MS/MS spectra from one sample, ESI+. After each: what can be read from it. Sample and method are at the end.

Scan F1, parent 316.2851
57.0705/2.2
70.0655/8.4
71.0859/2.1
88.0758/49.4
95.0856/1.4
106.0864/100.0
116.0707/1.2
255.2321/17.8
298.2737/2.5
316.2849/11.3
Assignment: Likely N,N-bis(2-hydroxyethyl)tetradecanamide, CCCCCCCCCCCCCC(=O)N(CCO)CCO or a close isomer (C18H37NO3, [M+H]+). Likely class: Fatty Acyls. It comes off at 5.3 min.
Peaks: 316.2849 C18H38NO3+ (precursor); 255.2321 C16H31O2+ loss of C2H7NO; 106.0864 C4H12NO2+; 88.0758 C4H10NO+; 70.0655 C4H8N+
Structure candidates for C18H37NO3 [M+H]+, most likely first: N,N-bis(2-hydroxyethyl)tetradecanamide, CCCCCCCCCCCCCC(=O)N(CCO)CCO: 73%; not listed: 27%

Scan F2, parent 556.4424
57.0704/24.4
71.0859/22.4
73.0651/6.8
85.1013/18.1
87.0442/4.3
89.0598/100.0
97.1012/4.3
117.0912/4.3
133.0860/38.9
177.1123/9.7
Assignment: Likely Octaethylene glycol monododecyl ether, CCCCCCCCCCCCOCCOCCOCCOCCOCCOCCOCCOCCO or a close isomer (C28H58O9, [M+NH4]+). Likely class: Organooxygen compounds. It comes off at 5.3 min.
Peaks: 177.1123 C8H17O4+; 133.0860 C6H13O3+; 117.0912 C6H13O2+; 97.1012 C7H13+; 89.0598 C4H9O2+; 87.0442 C4H7O2+; 85.1013 C6H13+; 73.0651 C4H9O+; 71.0859 C5H11+; 57.0704 C4H9+
Structure candidates for C28H58O9 [M+NH4]+, most likely first: Octaethylene glycol monododecyl ether, CCCCCCCCCCCCOCCOCCOCCOCCOCCOCCOCCOCCO: 74%; not listed: 26%

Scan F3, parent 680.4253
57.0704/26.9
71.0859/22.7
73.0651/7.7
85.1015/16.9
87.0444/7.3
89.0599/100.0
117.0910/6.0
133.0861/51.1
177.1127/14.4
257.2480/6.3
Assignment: Tentatively CCCCCCCCCCCCOCCOCCOCCOCCOCCOCCOCCOCCOCCOS(=O)(=O)O or a related isomer (C30H62O13S, [M+NH4]+). Likely class: Organic sulfuric acids and derivatives. It comes off at 5.4 min.
Peaks: 257.2480 C16H33O2+; 177.1127 C8H17O4+; 133.0861 C6H13O3+; 117.0910 C6H13O2+; 89.0599 C4H9O2+; 87.0444 C4H7O2+; 85.1015 C6H13+; 73.0651 C4H9O+; 71.0859 C5H11+; 57.0704 C4H9+
Structure candidates for C30H62O13S [M+NH4]+, most likely first: CCCCCCCCCCCCOCCOCCOCCOCCOCCOCCOCCOCCOCCOS(=O)(=O)O: 56%; not listed: 44%

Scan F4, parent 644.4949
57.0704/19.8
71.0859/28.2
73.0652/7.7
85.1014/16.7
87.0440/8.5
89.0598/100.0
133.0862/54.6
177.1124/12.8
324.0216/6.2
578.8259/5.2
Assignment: Tentatively CCCCCCCCCCCCOCCOCCOCCOCCOCCOCCOCCOCCOCCOCCO or a related isomer (C32H66O11, [M+NH4]+). Likely class: Organooxygen compounds. It comes off at 5.4 min.
Peaks: 177.1124 C8H17O4+; 133.0862 C6H13O3+; 89.0598 C4H9O2+; 87.0440 C4H7O2+; 85.1014 C6H13+; 73.0652 C4H9O+; 71.0859 C5H11+; 57.0704 C4H9+
Structure candidates for C32H66O11 [M+NH4]+, most likely first: CCCCCCCCCCCCOCCOCCOCCOCCOCCOCCOCCOCCOCCOCCO: 51%; not listed: 49%

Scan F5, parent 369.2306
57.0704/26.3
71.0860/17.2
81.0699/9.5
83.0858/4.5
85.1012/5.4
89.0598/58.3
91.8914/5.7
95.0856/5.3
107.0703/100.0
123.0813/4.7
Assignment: Tentatively 2-(2-tridecoxyethoxy)ethyl hydrogen sulfate, CCCCCCCCCCCCCOCCOCCOS(=O)(=O)O or a related isomer (C17H36O6S, [M+H]+). Likely class: Organic sulfuric acids and derivatives. It comes off at 5.4 min.
Peaks: 123.0813 C8H11O+; 107.0703 C4H11O3+; 95.0856 C7H11+; 89.0598 C4H9O2+; 85.1012 C6H13+; 83.0858 C6H11+; 81.0699 C6H9+; 71.0860 C5H11+; 57.0704 C4H9+
Structure candidates for C17H36O6S [M+H]+, most likely first: 2-(2-tridecoxyethoxy)ethyl hydrogen sulfate, CCCCCCCCCCCCCOCCOCCOS(=O)(=O)O: 64%; not listed: 36%

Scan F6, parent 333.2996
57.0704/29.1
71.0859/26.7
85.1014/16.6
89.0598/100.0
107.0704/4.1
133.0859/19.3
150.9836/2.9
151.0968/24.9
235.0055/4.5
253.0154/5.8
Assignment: Tentatively 2-[2-(2-tridecoxyethoxy)ethoxy]ethanol, CCCCCCCCCCCCCOCCOCCOCCO or a related isomer (C19H40O4, [M+H]+). Likely class: Organooxygen compounds. It comes off at 5.5 min.
Peaks: 151.0968 C6H15O4+ loss of C13H26; 107.0704 C4H11O3+; 85.1014 C6H13+; 71.0859 C5H11+; 57.0704 C4H9+
Structure candidates for C19H40O4 [M+H]+, most likely first: 2-[2-(2-tridecoxyethoxy)ethoxy]ethanol, CCCCCCCCCCCCCOCCOCCOCCO: 64%; 2-[2-[2-(11-methyldodecoxy)ethoxy]ethoxy]ethanol, CC(C)CCCCCCCCCCOCCOCCOCCO: 4%; not listed: 32%

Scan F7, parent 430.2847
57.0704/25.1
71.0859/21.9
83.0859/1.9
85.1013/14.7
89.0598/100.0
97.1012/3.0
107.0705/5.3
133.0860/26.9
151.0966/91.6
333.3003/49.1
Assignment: Likely 2-[2-(2-tridecoxyethoxy)ethoxy]ethyl hydrogen sulfate, CCCCCCCCCCCCCOCCOCCOCCOS(=O)(=O)O or a close isomer (C19H40O7S, [M+NH4]+). Likely class: Organic sulfuric acids and derivatives. It comes off at 5.5 min.
Peaks: 333.3003 C19H41O4+ loss of H3NO3S; 151.0966 C6H15O4+; 133.0860 C6H13O3+; 107.0705 C4H11O3+; 89.0598 C4H9O2+; 85.1013 C6H13+; 71.0859 C5H11+; 57.0704 C4H9+
Structure candidates for C19H40O7S [M+NH4]+, most likely first: 2-[2-(2-tridecoxyethoxy)ethoxy]ethyl hydrogen sulfate, CCCCCCCCCCCCCOCCOCCOCCOS(=O)(=O)O: 71%; not listed: 29%

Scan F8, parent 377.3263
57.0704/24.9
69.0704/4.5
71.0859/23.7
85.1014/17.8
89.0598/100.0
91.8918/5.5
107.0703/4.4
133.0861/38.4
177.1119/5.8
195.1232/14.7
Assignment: Tentatively 2-[2-[2-(2-tridecoxyethoxy)ethoxy]ethoxy]ethanol, CCCCCCCCCCCCCOCCOCCOCCOCCO or a related isomer (C21H44O5, [M+H]+). Likely class: Organooxygen compounds. It comes off at 5.5 min.
Peaks: 195.1232 C8H19O5+ loss of C13H26; 107.0703 C4H11O3+; 85.1014 C6H13+; 71.0859 C5H11+; 69.0704 C5H9+; 57.0704 C4H9+
Structure candidates for C21H44O5 [M+H]+, most likely first: 2-[2-[2-(2-tridecoxyethoxy)ethoxy]ethoxy]ethanol, CCCCCCCCCCCCCOCCOCCOCCOCCO: 58%; not listed: 42%

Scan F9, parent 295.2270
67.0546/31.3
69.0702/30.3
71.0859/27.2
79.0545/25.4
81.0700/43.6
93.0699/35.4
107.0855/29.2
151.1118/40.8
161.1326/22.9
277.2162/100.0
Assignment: Likely formula C18H30O3 ([M+H]+, ion C18H31O3+). Likely class: Fatty Acyls. It comes off at 5.6 min.
Peaks: 277.2162 C18H29O2+ loss of H2O; 161.1326 C12H17+ loss of C6H14O3; 151.1118 C10H15O+ loss of C8H16O2; 107.0855 C8H11+ loss of C10H20O3; 93.0699 C7H9+; 81.0700 C6H9+; 79.0545 C6H7+; 71.0859 C5H11+; 69.0702 C5H9+; 67.0546 C5H7+

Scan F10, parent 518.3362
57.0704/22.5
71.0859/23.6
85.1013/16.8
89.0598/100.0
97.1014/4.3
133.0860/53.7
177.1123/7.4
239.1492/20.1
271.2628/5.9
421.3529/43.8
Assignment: Tentatively CCCCCCCCCCCCCOCCOCCOCCOCCOCCOS(=O)(=O)O or a related isomer (C23H48O9S, [M+NH4]+). Likely class: Organic sulfuric acids and derivatives. It comes off at 5.6 min.
Peaks: 421.3529 C23H49O6+ loss of H3NO3S; 271.2628 C17H35O2+; 239.1492 C10H23O6+; 177.1123 C8H17O4+; 133.0860 C6H13O3+; 97.1014 C7H13+; 89.0598 C4H9O2+; 85.1013 C6H13+; 71.0859 C5H11+; 57.0704 C4H9+
Structure candidates for C23H48O9S [M+NH4]+, most likely first: CCCCCCCCCCCCCOCCOCCOCCOCCOCCOS(=O)(=O)O: 69%; not listed: 31%

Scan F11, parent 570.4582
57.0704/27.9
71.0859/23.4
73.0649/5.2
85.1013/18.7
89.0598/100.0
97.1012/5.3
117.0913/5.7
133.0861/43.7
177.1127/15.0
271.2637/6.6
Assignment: Tentatively CCCCCCCCCCCCCOCCOCCOCCOCCOCCOCCOCCOCCO or a related isomer (C29H60O9, [M+NH4]+). Likely class: Organooxygen compounds. It comes off at 5.7 min.
Peaks: 271.2637 C17H35O2+; 177.1127 C8H17O4+; 133.0861 C6H13O3+; 117.0913 C6H13O2+; 97.1012 C7H13+; 89.0598 C4H9O2+; 85.1013 C6H13+; 73.0649 C4H9O+; 71.0859 C5H11+; 57.0704 C4H9+
Structure candidates for C29H60O9 [M+NH4]+, most likely first: CCCCCCCCCCCCCOCCOCCOCCOCCOCCOCCOCCOCCO: 54%; CC(C)CCCCCCCCCCOCCOCCOCCOCCOCCOCCOCCOCCO: 5%; CCCCCCCCCCCC(C)OCCOCCOCCOCCOCCOCCOCCOCCO: 4%; not listed: 37%

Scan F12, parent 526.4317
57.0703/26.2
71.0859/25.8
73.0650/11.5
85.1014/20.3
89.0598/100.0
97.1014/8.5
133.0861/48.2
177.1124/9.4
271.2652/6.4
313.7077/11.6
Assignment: Tentatively CCCCCCCCCCCCCOCCOCCOCCOCCOCCOCCOCCO or a related isomer (C27H56O8, [M+NH4]+). Likely class: Organooxygen compounds. It comes off at 5.7 min.
Peaks: 97.1014 C7H13+; 85.1014 C6H13+; 73.0650 C4H9O+; 71.0859 C5H11+; 57.0703 C4H9+
Structure candidates for C27H56O8 [M+NH4]+, most likely first: CCCCCCCCCCCCCOCCOCCOCCOCCOCCOCCOCCO: 68%; CC(C)CCCCCCCCCCOCCOCCOCCOCCOCCOCCOCCO: 4%; not listed: 28%

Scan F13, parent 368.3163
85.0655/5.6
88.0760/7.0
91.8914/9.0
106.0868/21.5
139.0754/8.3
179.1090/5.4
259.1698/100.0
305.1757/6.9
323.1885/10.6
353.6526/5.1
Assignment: Ion formula C22H42NO3+; adduct and structure open. This scan alone may not settle the call. Some main peaks are unassigned, so the spectrum may be mixed. It comes off at 5.7 min.

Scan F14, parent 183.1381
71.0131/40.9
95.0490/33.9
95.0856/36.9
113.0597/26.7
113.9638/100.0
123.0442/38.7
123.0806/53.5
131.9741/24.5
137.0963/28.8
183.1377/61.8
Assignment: Likely formula C11H18O2 ([M+H]+, ion C11H19O2+). It comes off at 5.7 min.
Peaks: 183.1377 C11H19O2+ (precursor); 137.0963 C9H13O+ loss of C2H6O; 123.0806 C8H11O+ loss of C3H8O; 113.0597 C6H9O2+ loss of C5H10; 95.0856 C7H11+ loss of C4H8O2; 95.0490 C6H7O+ loss of C5H12O; 71.0131 C3H3O2+ loss of C8H16

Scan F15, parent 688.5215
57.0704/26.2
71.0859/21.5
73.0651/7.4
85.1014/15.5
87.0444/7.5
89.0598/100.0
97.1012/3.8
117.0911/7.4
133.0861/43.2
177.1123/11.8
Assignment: Tentatively CCCCCCCCCCCCOCCOCCOCCOCCOCCOCCOCCOCCOCCOCCOCCO or a related isomer (C34H70O12, [M+NH4]+). Likely class: Organooxygen compounds. It comes off at 5.8 min.
Peaks: 177.1123 C8H17O4+; 133.0861 C6H13O3+; 117.0911 C6H13O2+; 89.0598 C4H9O2+; 87.0444 C4H7O2+; 85.1014 C6H13+; 73.0651 C4H9O+; 71.0859 C5H11+; 57.0704 C4H9+
Structure candidates for C34H70O12 [M+NH4]+, most likely first: CCCCCCCCCCCCOCCOCCOCCOCCOCCOCCOCCOCCOCCOCCOCCO: 57%; not listed: 43%

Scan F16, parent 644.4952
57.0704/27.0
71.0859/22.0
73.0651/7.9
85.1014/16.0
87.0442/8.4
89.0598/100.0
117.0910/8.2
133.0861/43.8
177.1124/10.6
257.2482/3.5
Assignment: Tentatively CCCCCCCCCCCCOCCOCCOCCOCCOCCOCCOCCOCCOCCOCCO or a related isomer (C32H66O11, [M+NH4]+). Likely class: Organooxygen compounds. It comes off at 5.8 min.
Peaks: 177.1124 C8H17O4+; 133.0861 C6H13O3+; 117.0910 C6H13O2+; 89.0598 C4H9O2+; 87.0442 C4H7O2+; 85.1014 C6H13+; 73.0651 C4H9O+; 71.0859 C5H11+; 57.0704 C4H9+
Structure candidates for C32H66O11 [M+NH4]+, most likely first: CCCCCCCCCCCCOCCOCCOCCOCCOCCOCCOCCOCCOCCOCCO: 54%; not listed: 46%

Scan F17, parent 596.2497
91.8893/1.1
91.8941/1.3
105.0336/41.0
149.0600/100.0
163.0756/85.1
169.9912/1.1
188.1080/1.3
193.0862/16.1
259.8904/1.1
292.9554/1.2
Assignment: Likely formula C32H34O10 ([M+NH4]+, ion C32H38NO10+). It comes off at 5.8 min.
Peaks: 193.0862 C11H13O3+; 163.0756 C10H11O2+; 149.0600 C9H9O2+; 105.0336 C7H5O+

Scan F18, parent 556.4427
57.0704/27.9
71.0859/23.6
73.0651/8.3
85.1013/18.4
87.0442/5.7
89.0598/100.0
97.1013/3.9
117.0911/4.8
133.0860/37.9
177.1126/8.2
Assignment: Likely Octaethylene glycol monododecyl ether, CCCCCCCCCCCCOCCOCCOCCOCCOCCOCCOCCOCCO or a close isomer (C28H58O9, [M+NH4]+). Likely class: Organooxygen compounds. It comes off at 5.8 min.
Peaks: 177.1126 C8H17O4+; 133.0860 C6H13O3+; 117.0911 C6H13O2+; 89.0598 C4H9O2+; 87.0442 C4H7O2+; 85.1013 C6H13+; 73.0651 C4H9O+; 71.0859 C5H11+; 57.0704 C4H9+
Structure candidates for C28H58O9 [M+NH4]+, most likely first: Octaethylene glycol monododecyl ether, CCCCCCCCCCCCOCCOCCOCCOCCOCCOCCOCCOCCO: 74%; not listed: 26%

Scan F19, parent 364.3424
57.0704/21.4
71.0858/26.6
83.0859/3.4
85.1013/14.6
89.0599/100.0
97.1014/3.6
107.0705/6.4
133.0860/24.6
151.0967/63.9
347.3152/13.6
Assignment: Tentatively 2-[2-(2-tetradecoxyethoxy)ethoxy]ethanol, CCCCCCCCCCCCCCOCCOCCOCCO or a related isomer (C20H42O4, [M+NH4]+). Likely class: Organooxygen compounds. It comes off at 5.9 min.
Peaks: 347.3152 C20H43O4+ loss of NH3; 151.0967 C6H15O4+; 107.0705 C4H11O3+; 85.1013 C6H13+; 71.0858 C5H11+; 57.0704 C4H9+
Structure candidates for C20H42O4 [M+NH4]+, most likely first: 2-[2-(2-tetradecoxyethoxy)ethoxy]ethanol, CCCCCCCCCCCCCCOCCOCCOCCO: 40%; not listed: 60%

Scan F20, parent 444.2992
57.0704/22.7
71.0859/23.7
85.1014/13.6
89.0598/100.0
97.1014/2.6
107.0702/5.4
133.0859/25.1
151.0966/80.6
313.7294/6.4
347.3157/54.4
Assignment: Likely 2-[2-(2-tetradecoxyethoxy)ethoxy]ethyl hydrogen sulfate, CCCCCCCCCCCCCCOCCOCCOCCOS(=O)(=O)O or a close isomer (C20H42O7S, [M+NH4]+). Likely class: Organic sulfuric acids and derivatives. It comes off at 5.9 min.
Peaks: 347.3157 C20H43O4+ loss of H3NO3S; 151.0966 C6H15O4+; 133.0859 C6H13O3+; 107.0702 C4H11O3+; 89.0598 C4H9O2+; 85.1014 C6H13+; 71.0859 C5H11+; 57.0704 C4H9+
Structure candidates for C20H42O7S [M+NH4]+, most likely first: 2-[2-(2-tetradecoxyethoxy)ethoxy]ethyl hydrogen sulfate, CCCCCCCCCCCCCCOCCOCCOCCOS(=O)(=O)O: 70%; not listed: 30%

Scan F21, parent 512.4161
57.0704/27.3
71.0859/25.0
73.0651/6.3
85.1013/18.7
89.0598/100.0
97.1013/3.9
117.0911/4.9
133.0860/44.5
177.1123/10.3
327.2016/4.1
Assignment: Tentatively Dodecylheptaglycol, CCCCCCCCCCCCOCCOCCOCCOCCOCCOCCOCCO or a related isomer (C26H54O8, [M+NH4]+). Likely class: Organooxygen compounds. It comes off at 5.9 min.
Peaks: 327.2016 C14H31O8+ loss of C12H27N; 177.1123 C8H17O4+; 133.0860 C6H13O3+; 117.0911 C6H13O2+; 89.0598 C4H9O2+; 85.1013 C6H13+; 73.0651 C4H9O+; 71.0859 C5H11+; 57.0704 C4H9+
Structure candidates for C26H54O8 [M+NH4]+, most likely first: Dodecylheptaglycol, CCCCCCCCCCCCOCCOCCOCCOCCOCCOCCOCCO: 54%; not listed: 46%

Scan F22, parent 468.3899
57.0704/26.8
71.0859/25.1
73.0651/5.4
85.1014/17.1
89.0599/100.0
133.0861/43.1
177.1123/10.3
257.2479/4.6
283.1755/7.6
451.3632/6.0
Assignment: Tentatively Hexaethylene glycol monododecyl ether, CCCCCCCCCCCCOCCOCCOCCOCCOCCOCCO or a related isomer (C24H50O7, [M+NH4]+). Likely class: Organooxygen compounds. It comes off at 5.9 min.
Peaks: 451.3632 C24H51O7+ loss of NH3; 283.1755 C12H27O7+ loss of C12H27N; 257.2479 C16H33O2+; 85.1014 C6H13+; 73.0651 C4H9O+; 71.0859 C5H11+; 57.0704 C4H9+
Structure candidates for C24H50O7 [M+NH4]+, most likely first: Hexaethylene glycol monododecyl ether, CCCCCCCCCCCCOCCOCCOCCOCCOCCOCCO: 57%; not listed: 43%

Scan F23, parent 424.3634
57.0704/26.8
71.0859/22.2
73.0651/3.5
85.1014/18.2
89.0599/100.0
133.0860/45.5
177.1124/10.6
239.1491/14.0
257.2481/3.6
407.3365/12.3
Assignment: Tentatively Laureth-5, CCCCCCCCCCCCOCCOCCOCCOCCOCCO or a related isomer (C22H46O6, [M+NH4]+). Likely class: Organooxygen compounds. It comes off at 5.9 min.
Peaks: 407.3365 C22H47O6+ loss of NH3; 239.1491 C10H23O6+ loss of C12H27N; 85.1014 C6H13+; 71.0859 C5H11+; 57.0704 C4H9+
Structure candidates for C22H46O6 [M+NH4]+, most likely first: Laureth-5, CCCCCCCCCCCCOCCOCCOCCOCCOCCO: 69%; CCCCCC(C)CCCCCOCCOCCOCCOCCOCCO: 7%; CCCCCCCCC(C)CCOCCOCCOCCOCCOCCO: 6%; CCCCCCC(C)CCCCOCCOCCOCCOCCOCCO: 3%; not listed: 15%

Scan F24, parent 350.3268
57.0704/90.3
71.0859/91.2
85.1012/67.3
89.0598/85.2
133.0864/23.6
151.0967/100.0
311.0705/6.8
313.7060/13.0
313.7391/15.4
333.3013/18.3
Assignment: Tentatively 2-[2-(2-tridecoxyethoxy)ethoxy]ethanol, CCCCCCCCCCCCCOCCOCCOCCO or a related isomer (C19H40O4, [M+NH4]+). Likely class: Organooxygen compounds. It comes off at 5.9 min.
Peaks: 151.0967 C6H15O4+ loss of C13H29N; 85.1012 C6H13+; 71.0859 C5H11+; 57.0704 C4H9+
Structure candidates for C19H40O4 [M+NH4]+, most likely first: 2-[2-(2-tridecoxyethoxy)ethoxy]ethanol, CCCCCCCCCCCCCOCCOCCOCCO: 57%; 2-[2-[2-(11-methyldodecoxy)ethoxy]ethoxy]ethanol, CC(C)CCCCCCCCCCOCCOCCOCCO: 7%; not listed: 36%

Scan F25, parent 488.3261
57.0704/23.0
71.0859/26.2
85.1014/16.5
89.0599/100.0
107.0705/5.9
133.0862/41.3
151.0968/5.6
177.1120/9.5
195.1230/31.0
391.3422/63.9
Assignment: Likely CCCCCCCCCCCCCCOCCOCCOCCOCCOS(=O)(=O)O or a close isomer (C22H46O8S, [M+NH4]+). Likely class: Organic sulfuric acids and derivatives. It comes off at 5.9 min.
Peaks: 391.3422 C22H47O5+ loss of H3NO3S; 195.1230 C8H19O5+; 177.1120 C8H17O4+; 151.0968 C6H15O4+; 133.0862 C6H13O3+; 107.0705 C4H11O3+; 89.0599 C4H9O2+; 85.1014 C6H13+; 71.0859 C5H11+; 57.0704 C4H9+
Structure candidates for C22H46O8S [M+NH4]+, most likely first: CCCCCCCCCCCCCCOCCOCCOCCOCCOS(=O)(=O)O: 73%; not listed: 27%

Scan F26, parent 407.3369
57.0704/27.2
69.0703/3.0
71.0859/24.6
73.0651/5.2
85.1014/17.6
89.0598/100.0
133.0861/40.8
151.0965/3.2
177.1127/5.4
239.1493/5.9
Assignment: Likely formula C22H46O6 ([M+H]+, ion C22H47O6+). Likely class: Organooxygen compounds. It comes off at 5.9 min.
Peaks: 239.1493 C10H23O6+ loss of C12H24; 85.1014 C6H13+; 73.0651 C4H9O+; 71.0859 C5H11+; 57.0704 C4H9+
Structure candidates for C22H46O6 [M+H]+, most likely first: Laureth-5, CCCCCCCCCCCCOCCOCCOCCOCCOCCO: 30%; not listed: 70%

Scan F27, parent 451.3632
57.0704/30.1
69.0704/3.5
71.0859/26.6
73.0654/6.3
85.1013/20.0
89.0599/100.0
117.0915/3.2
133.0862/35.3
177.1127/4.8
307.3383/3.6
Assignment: Tentatively Hexaethylene glycol monododecyl ether, CCCCCCCCCCCCOCCOCCOCCOCCOCCOCCO or a related isomer (C24H50O7, [M+H]+). Likely class: Organooxygen compounds. It comes off at 5.9 min.
Peaks: 85.1013 C6H13+; 73.0654 C4H9O+; 71.0859 C5H11+; 57.0704 C4H9+
Structure candidates for C24H50O7 [M+H]+, most likely first: Hexaethylene glycol monododecyl ether, CCCCCCCCCCCCOCCOCCOCCOCCOCCOCCO: 56%; not listed: 44%

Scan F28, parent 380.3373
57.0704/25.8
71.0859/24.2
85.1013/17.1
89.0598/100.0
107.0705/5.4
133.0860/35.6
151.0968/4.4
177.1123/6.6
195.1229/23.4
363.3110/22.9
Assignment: Likely 3,6,9,12-Tetraoxatetracosan-1-ol, CCCCCCCCCCCCOCCOCCOCCOCCO or a close isomer (C20H42O5, [M+NH4]+). Likely class: Organooxygen compounds. It comes off at 5.9 min.
Peaks: 363.3110 C20H43O5+ loss of NH3; 195.1229 C8H19O5+ loss of C12H27N; 151.0968 C6H15O4+; 107.0705 C4H11O3+; 85.1013 C6H13+; 71.0859 C5H11+; 57.0704 C4H9+
Structure candidates for C20H42O5 [M+NH4]+, most likely first: 3,6,9,12-Tetraoxatetracosan-1-ol, CCCCCCCCCCCCOCCOCCOCCOCCO: 81%; 2-[2-[2-[2-(5-methylundecoxy)ethoxy]ethoxy]ethoxy]ethanol, CCCCCCC(C)CCCCOCCOCCOCCOCCO: 5%; not listed: 14%

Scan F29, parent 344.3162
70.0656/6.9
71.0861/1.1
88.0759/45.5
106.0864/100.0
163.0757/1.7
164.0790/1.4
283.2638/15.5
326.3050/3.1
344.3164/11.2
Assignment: Likely N,N-bis(2-hydroxyethyl)hexadecanamide, CCCCCCCCCCCCCCCC(=O)N(CCO)CCO or a close isomer (C20H41NO3, [M+H]+). Likely class: Fatty Acyls. It comes off at 5.9 min.
Peaks: 344.3164 C20H42NO3+ (precursor); 283.2638 C18H35O2+ loss of C2H7NO; 106.0864 C4H12NO2+; 88.0759 C4H10NO+; 70.0656 C4H8N+
Structure candidates for C20H41NO3 [M+H]+, most likely first: N,N-bis(2-hydroxyethyl)hexadecanamide, CCCCCCCCCCCCCCCC(=O)N(CCO)CCO: 78%; not listed: 22%

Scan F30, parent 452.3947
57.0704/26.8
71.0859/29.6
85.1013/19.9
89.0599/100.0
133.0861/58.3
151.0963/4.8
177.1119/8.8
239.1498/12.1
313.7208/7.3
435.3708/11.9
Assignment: Tentatively CCCCCCCCCCCCCCOCCOCCOCCOCCOCCO or a related isomer (C24H50O6, [M+NH4]+). Likely class: Organooxygen compounds. It comes off at 5.9 min.
Peaks: 239.1498 C10H23O6+; 151.0963 C6H15O4+; 85.1013 C6H13+; 71.0859 C5H11+; 57.0704 C4H9+
Structure candidates for C24H50O6 [M+NH4]+, most likely first: CCCCCCCCCCCCCCOCCOCCOCCOCCOCCO: 54%; not listed: 46%

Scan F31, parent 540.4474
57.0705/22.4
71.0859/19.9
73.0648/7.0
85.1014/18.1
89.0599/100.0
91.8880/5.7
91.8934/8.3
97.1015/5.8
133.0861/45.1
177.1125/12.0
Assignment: Tentatively CCCCCCCCCCCCCCOCCOCCOCCOCCOCCOCCOCCO or a related isomer (C28H58O8, [M+NH4]+). Likely class: Organooxygen compounds. It comes off at 6.0 min.
Peaks: 97.1015 C7H13+; 85.1014 C6H13+; 73.0648 C4H9O+; 71.0859 C5H11+; 57.0705 C4H9+
Structure candidates for C28H58O8 [M+NH4]+, most likely first: CCCCCCCCCCCCCCOCCOCCOCCOCCOCCOCCOCCO: 36%; not listed: 64%

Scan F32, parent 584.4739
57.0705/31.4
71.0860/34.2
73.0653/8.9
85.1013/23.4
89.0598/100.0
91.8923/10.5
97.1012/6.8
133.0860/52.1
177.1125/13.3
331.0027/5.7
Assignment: Tentatively CCCCCCCCCCCCCCOCCOCCOCCOCCOCCOCCOCCOCCO or a related isomer (C30H62O9, [M+NH4]+). Likely class: Organooxygen compounds. It comes off at 6.0 min.
Peaks: 177.1125 C8H17O4+; 133.0860 C6H13O3+; 97.1012 C7H13+; 89.0598 C4H9O2+; 85.1013 C6H13+; 73.0653 C4H9O+; 71.0860 C5H11+; 57.0705 C4H9+
Structure candidates for C30H62O9 [M+NH4]+, most likely first: CCCCCCCCCCCCCCOCCOCCOCCOCCOCCOCCOCCOCCO: 60%; not listed: 40%

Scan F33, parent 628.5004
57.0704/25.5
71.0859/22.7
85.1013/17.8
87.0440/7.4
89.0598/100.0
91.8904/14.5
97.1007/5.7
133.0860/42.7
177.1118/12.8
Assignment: Tentatively CCCCCCCCCCCCCCOCCOCCOCCOCCOCCOCCOCCOCCOCCO or a related isomer (C32H66O10, [M+NH4]+). Likely class: Organooxygen compounds. It comes off at 6.0 min.
Peaks: 177.1118 C8H17O4+; 133.0860 C6H13O3+; 97.1007 C7H13+; 89.0598 C4H9O2+; 87.0440 C4H7O2+; 85.1013 C6H13+; 71.0859 C5H11+; 57.0704 C4H9+
Structure candidates for C32H66O10 [M+NH4]+, most likely first: CCCCCCCCCCCCCCOCCOCCOCCOCCOCCOCCOCCOCCOCCO: 54%; CCCCCCCCCCCCOCCCCOCCOCCOCCOCCOCCOCCOCCOCCO: 3%; not listed: 43%

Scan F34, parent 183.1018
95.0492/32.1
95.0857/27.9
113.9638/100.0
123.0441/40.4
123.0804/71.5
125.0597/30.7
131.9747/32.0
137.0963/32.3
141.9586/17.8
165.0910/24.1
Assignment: Likely formula C10H14O3 ([M+H]+, ion C10H15O3+). It comes off at 6.0 min.
Peaks: 165.0910 C10H13O2+ loss of H2O; 137.0963 C9H13O+ loss of CH2O2; 125.0597 C7H9O2+ loss of C3H6O; 123.0804 C8H11O+ loss of C2H4O2; 123.0441 C7H7O2+ loss of C3H8O; 95.0857 C7H11+ loss of C3H4O3; 95.0492 C6H7O+ loss of C4H8O2

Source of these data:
Source: Homo sapiens
Acquired on: Q Exactive
Sample: material: skin swab
Data set: Pharm vs Control Skin study
MassIVE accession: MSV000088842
